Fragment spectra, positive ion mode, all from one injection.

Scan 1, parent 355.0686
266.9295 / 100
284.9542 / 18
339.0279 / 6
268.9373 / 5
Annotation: Reads as siloxane background ion. This scan alone may not settle the call. Elutes at 950 s.

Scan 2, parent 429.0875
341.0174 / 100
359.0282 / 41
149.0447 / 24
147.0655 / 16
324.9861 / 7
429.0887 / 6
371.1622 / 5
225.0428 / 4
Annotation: Reads as siloxane background ion. Elutes at 952 s.

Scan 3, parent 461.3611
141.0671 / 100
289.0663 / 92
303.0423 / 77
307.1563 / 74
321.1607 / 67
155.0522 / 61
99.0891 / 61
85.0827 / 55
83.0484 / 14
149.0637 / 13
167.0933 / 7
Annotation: The ion is C29H49O4+. This scan alone may not settle the call. Much of the strong signal is not assigned to this ion. Elutes at 960 s.

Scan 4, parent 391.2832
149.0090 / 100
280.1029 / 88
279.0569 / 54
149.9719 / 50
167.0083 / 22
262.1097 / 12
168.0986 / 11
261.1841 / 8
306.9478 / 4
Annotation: Best ion formula, uncertain: C24H39O4+. This scan alone may not settle the call. Much of the strong signal is not assigned to this ion. Elutes at 963 s.

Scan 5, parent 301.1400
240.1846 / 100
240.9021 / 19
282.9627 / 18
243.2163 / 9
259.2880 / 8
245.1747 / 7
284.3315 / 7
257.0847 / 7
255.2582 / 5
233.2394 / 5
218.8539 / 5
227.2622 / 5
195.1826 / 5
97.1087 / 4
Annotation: Best ion formula, uncertain: C16H22NaO4+. This scan alone may not settle the call. Elutes at 971 s.

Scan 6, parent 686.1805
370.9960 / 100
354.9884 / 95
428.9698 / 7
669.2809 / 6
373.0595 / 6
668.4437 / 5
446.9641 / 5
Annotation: Reads as siloxane background ion. This scan alone may not settle the call. Elutes at 973 s.

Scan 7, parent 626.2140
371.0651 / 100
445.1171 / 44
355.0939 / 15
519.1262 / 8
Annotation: Reads as siloxane background ion. This scan alone may not settle the call. Elutes at 979 s.

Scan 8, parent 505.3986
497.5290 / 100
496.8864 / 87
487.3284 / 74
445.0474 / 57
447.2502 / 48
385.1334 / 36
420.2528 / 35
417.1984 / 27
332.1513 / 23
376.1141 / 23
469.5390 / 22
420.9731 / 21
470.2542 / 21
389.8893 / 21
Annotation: Best ion formula, uncertain: C30H53N2O4+. This scan alone may not settle the call. Much of the strong signal is not assigned to this ion. Elutes at 980 s.

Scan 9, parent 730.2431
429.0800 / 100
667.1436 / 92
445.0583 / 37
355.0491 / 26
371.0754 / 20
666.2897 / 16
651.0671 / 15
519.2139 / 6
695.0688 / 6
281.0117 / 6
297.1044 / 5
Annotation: Reads as siloxane background ion. This scan alone may not settle the call. Elutes at 981 s.

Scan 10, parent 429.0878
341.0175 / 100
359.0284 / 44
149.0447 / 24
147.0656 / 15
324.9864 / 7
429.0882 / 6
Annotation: Reads as siloxane background ion. Elutes at 983 s.

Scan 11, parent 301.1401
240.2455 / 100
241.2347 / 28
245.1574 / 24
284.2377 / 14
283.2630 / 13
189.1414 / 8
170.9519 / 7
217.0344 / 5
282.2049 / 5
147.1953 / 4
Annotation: The ion is C16H22NaO4+. Another ion of the same compound would help confirm this. Elutes at 995 s.

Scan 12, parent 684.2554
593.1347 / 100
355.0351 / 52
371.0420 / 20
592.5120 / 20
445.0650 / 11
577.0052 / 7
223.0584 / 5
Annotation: Reads as siloxane background ion. This scan alone may not settle the call. Elutes at 997 s.

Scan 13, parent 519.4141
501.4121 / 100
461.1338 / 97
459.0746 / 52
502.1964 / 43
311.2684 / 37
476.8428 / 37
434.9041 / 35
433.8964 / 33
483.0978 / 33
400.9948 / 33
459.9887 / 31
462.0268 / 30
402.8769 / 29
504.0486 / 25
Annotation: Best ion formula, uncertain: C31H55N2O4+. This scan alone may not settle the call. Much of the strong signal is not assigned to this ion. Elutes at 999 s.

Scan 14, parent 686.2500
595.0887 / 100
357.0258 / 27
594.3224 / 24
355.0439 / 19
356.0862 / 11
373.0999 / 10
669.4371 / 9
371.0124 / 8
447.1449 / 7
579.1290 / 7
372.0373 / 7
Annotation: Reads as siloxane background ion. This scan alone may not settle the call. Elutes at 999 s.

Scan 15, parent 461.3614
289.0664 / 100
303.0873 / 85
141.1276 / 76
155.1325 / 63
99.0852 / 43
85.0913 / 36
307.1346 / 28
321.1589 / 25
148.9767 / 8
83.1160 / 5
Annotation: Best ion formula, uncertain: C29H49O4+. This scan alone may not settle the call. Much of the strong signal is not assigned to this ion. Elutes at 1001 s.

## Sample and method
Instrument: LTQ Velos ETD
Method: lipidomics LC-MS/MS positive mode
Run type: blank
Project: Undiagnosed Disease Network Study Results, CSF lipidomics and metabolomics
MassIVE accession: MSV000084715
